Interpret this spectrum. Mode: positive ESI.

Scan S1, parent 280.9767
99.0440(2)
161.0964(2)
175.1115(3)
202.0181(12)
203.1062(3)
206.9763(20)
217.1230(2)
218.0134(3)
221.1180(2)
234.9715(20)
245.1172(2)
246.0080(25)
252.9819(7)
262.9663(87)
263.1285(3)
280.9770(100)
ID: Likely formula C13H6Cl2O3 ([M+H]+, ion C13H7Cl2O3+). Eluted at 293 s.
Peak formulas, by exact mass: 280.9770 precursor; 262.9663 C13H5Cl2O2+ loss of H2O; 252.9819 C12H7Cl2O2+ loss of CO; 246.0080 C13H7ClO3+•; 234.9715 C12H5Cl2O+ loss of CH2O2; 206.9763 C11H5Cl2+ loss of C2H2O3; 202.0181 C12H7ClO+•

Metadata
Source given for the study: environmental samples
MS platform: Q Exactive
Study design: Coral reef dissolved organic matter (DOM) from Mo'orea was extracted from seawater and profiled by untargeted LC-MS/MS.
Material: seawater DOM (PPL extract)
Method: Q Exactive LC-MS/MS, PPL extract
Setting: coral reef, Mo'orea
Study: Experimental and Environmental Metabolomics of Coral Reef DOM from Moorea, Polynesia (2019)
